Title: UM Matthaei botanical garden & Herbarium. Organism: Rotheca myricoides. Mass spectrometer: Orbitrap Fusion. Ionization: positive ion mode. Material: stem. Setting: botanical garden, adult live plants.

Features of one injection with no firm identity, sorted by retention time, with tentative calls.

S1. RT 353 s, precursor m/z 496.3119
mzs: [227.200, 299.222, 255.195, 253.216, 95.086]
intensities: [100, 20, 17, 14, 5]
label: ["C14H27O2+", "C17H31O4+ (C6H15NO6 lost)", "C15H27O3+", "C16H29O2+", "C7H11+"]
ID: C23H46NO10+; most likely C23H42O10 as [M+NH4]+. No structure assigned. This ion alone may not settle the call.

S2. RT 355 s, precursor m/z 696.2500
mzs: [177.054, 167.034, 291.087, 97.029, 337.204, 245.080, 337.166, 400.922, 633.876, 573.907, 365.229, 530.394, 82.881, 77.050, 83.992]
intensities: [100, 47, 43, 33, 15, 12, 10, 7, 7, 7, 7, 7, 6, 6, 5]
label: ["C10H9O3+", "C8H7O4+", "C15H15O6+", "C5H5O2+", "C22H27NO2+•", "C14H13O4+", null, null, null, null, null, null, null, null, null]
ID: Ion formula probably C32H42NO16+. This scan alone may not settle the call.

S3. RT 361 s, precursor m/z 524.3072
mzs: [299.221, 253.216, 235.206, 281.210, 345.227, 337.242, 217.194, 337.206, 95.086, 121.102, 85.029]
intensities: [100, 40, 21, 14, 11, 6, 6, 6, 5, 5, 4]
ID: By mass alone: 121.102 C9H13+, 95.086 C7H11+.

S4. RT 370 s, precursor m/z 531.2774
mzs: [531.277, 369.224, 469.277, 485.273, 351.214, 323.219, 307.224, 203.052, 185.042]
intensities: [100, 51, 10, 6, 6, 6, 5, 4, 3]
label: ["precursor", "C18H34NaO6+ (C6H10O5 lost)", "C23H42NaO8+ (CH2O3 lost)", "C23H42NaO9+ (CH2O2 lost)", "C18H32NaO5+ (C6H12O6 lost)", "C17H32NaO4+", "C17H32NaO3+", "C6H12NaO6+", "C6H10NaO5+"]
ID: C24H44NaO11+; most likely C24H44O11 as [M+Na]+. No structure assigned.

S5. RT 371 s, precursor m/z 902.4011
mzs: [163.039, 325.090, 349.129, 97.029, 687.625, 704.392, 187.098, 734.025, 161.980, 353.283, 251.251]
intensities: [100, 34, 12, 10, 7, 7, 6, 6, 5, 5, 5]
label: ["C9H7O3+", null, "C18H21O7+", "C5H5O2+", null, null, "C9H15O4+", null, null, "C25H37O+", null]
ID: Ion formula probably C42H64NO20+.

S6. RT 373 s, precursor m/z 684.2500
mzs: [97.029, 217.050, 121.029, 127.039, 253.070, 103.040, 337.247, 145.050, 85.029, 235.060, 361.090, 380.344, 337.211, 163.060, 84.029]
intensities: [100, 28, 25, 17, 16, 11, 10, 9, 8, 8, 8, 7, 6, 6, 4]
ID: By mass alone: 163.060 C6H11O5+, 145.050 C6H9O4+, 127.039 C6H7O3+, 97.029 C5H5O2+.

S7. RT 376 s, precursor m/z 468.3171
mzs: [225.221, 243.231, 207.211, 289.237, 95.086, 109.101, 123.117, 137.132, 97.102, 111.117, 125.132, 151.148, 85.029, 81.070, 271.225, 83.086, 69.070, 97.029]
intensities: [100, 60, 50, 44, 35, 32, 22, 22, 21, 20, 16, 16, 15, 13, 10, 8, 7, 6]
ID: By mass alone: 151.148 C11H19+, 137.132 C10H17+, 125.132 C9H17+, 123.117 C9H15+, 111.117 C8H15+, 109.101 C8H13+, 97.102 C7H13+, 97.029 C5H5O2+, 95.086 C7H11+, 85.029 C4H5O2+. Formula candidates: C22H46NO9+ (score 0.43, explains 84%).

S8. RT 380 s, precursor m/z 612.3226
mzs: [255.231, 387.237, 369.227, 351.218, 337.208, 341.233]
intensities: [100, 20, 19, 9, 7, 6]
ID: Ion formula probably C31H43N6O7+. The selected precursor is its M+1 isotope peak.

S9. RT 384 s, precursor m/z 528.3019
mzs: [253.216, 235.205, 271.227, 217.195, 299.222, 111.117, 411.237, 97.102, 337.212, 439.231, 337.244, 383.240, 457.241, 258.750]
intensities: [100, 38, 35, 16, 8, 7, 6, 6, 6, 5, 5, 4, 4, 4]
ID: By mass alone: 111.117 C8H15+, 97.102 C7H13+.

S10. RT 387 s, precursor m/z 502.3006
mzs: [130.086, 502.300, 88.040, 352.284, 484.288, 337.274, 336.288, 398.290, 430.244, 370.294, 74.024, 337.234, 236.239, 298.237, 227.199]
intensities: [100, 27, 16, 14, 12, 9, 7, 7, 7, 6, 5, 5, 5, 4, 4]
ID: By mass alone: 130.086 C6H12NO2+, 88.040 C3H6NO2+.

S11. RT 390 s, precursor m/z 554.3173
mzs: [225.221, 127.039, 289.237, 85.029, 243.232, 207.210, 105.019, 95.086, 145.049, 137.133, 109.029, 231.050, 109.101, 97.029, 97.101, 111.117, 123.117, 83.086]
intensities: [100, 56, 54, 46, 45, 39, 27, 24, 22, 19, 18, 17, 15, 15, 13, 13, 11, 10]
label: ["C15H29O+", "C6H7O3+", "C16H33O4+", "C4H5O2+", "C15H31O2+", "C15H27+", "C3H5O4+", "C7H11+", "C6H9O4+", "C10H17+", "C6H5O2+", "C9H11O7+", "C8H13+", "C5H5O2+", "C7H13+", "C8H15+", "C9H15+", "C6H11+"]
ID: Ion formula probably C25H48NO12+.

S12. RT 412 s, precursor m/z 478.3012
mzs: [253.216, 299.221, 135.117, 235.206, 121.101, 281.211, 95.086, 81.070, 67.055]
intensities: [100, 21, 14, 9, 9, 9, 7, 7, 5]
label: ["C16H29O2+", "C17H31O4+ (C6H13NO5 lost)", "C10H15+", "C16H27O+", "C9H13+", "C17H29O3+ (C6H15NO6 lost)", "C7H11+", "C6H9+", "C5H7+"]
ID: Ion formula probably C23H44NO9+. This ion alone may not settle the call.

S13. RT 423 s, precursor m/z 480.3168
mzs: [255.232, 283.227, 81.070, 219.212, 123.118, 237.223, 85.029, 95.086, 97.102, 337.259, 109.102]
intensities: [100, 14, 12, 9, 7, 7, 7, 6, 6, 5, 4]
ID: Formula candidates: C23H46NO9+ (score 0.50, explains 52%). Assuming C23H46NO9+: fragment formulas: 337.259 C17H37O6+, 283.227 C17H31O3+, 255.232 C16H31O2+, 123.118 C9H15+, 109.102 C8H13+, 97.102 C7H13+, 95.086 C7H11+, 85.029 C4H5O2+, 81.070 C6H9+.

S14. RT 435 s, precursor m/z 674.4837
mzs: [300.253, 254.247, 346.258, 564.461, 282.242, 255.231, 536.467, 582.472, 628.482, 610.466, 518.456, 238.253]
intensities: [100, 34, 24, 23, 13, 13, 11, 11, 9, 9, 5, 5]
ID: Formula candidates: C36H68NO10+ (score 0.84, explains 72%). Assuming C36H68NO10+: assigned ions: 582.472 C34H64NO6+, 536.467 C33H62NO4+, 518.456 C33H60NO3+, 346.258 C18H36NO5+, 300.253 C17H34NO3+, 282.242 C17H32NO2+, 254.247 C16H32NO+, 238.253 C16H32N+.
